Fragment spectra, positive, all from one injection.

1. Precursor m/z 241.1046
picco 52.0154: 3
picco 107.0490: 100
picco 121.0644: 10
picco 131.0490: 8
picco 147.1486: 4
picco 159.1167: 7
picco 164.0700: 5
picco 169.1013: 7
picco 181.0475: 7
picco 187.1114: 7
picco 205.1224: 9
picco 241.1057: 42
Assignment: Ion formula probably C10H18NaO5+. This ion alone may not settle the call. (p = 0.53). Observed at 178 s.
Peak assignments: 241.1057: C10H18NaO5+ precursor; 181.0475: C7H10NaO4+; 131.0490: C9H7O+; 121.0644: C8H9O+; 107.0490: C7H7O+

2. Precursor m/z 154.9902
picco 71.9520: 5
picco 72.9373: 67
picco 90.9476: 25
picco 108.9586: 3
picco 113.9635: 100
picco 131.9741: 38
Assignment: Reads as inorganic or metal-containing ion. (p = 0.80). Observed at 170 s.

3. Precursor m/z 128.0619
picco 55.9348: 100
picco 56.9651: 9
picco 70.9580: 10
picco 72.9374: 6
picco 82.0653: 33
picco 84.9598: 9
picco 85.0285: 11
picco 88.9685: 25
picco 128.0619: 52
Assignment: Reads as inorganic or metal-containing ion. A better scan would help confirm this. (p = 0.78). Observed at 165 s.

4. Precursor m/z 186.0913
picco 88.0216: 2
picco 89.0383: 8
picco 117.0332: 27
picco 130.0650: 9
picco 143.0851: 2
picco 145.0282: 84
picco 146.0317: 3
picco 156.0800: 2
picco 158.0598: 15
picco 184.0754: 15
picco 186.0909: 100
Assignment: Ion formula probably C12H12NO+. A better scan would help confirm this. Observed at 173 s.

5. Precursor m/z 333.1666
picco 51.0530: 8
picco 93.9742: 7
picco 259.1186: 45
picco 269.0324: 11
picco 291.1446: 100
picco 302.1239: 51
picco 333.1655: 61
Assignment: Ion formula probably C15H21N6O3+. A better scan would help confirm this. (p = 0.69). Observed at 172 s.
Peak assignments: 333.1655: C15H21N6O3+ precursor; 302.1239: C14H16N5O3+; 291.1446: C14H19N4O3+; 259.1186: C13H15N4O2+

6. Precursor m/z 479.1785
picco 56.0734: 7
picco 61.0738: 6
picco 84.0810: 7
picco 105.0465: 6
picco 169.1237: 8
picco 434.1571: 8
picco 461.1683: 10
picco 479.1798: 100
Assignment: Ion formula C24H28N2NaO7+; adduct and structure open. This ion alone may not settle the call. Observed at 177 s.

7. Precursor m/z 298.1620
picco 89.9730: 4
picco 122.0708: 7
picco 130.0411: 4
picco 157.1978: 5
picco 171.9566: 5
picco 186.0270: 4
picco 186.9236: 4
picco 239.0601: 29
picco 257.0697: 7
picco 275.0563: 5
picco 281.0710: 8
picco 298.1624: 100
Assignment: Ion formula probably C13H25NNaO5+. This ion alone may not settle the call. Observed at 164 s.

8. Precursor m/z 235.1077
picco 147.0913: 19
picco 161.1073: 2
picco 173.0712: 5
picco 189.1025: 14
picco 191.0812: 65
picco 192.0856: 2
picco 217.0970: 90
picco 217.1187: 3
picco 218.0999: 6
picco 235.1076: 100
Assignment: Tentatively 4-(2-hydroxyethyl)-6,7-dimethyl-1H-quinoxaline-2,3-dione, Cc1cc2[nH]c(=O)c(=O)n(CCO)c2cc1C (C12H14N2O3, [M+H]+). (p = 0.56). Observed at 172 s.
Peak assignments: 235.1076: C12H15N2O3+ precursor; 217.0970: C12H13N2O2+; 191.0812: C10H11N2O2+; 189.1025: C11H13N2O+; 173.0712: C10H9N2O+; 147.0913: C9H11N2+
Candidates for C12H14N2O3 [M+H]+, with the chance of each: 4-(2-hydroxyethyl)-6,7-dimethyl-1H-quinoxaline-2,3-dione, Cc1cc2[nH]c(=O)c(=O)n(CCO)c2cc1C: 56%; not listed: 44%

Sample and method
Sample origin: Mus musculus
Mass spectrometer: Q Exactive
Sample: method: C18 reverse phase, positive mode, Q Exactive; material: stool; time: necropsy; extract: methanol-water (1:1); strain: C57BL/6N; latitude and longitude as deposited: 42.06 N, 87.67 W; sleep: ad libitum; treatment: MV
Study: ONR Primary - Stool
MassIVE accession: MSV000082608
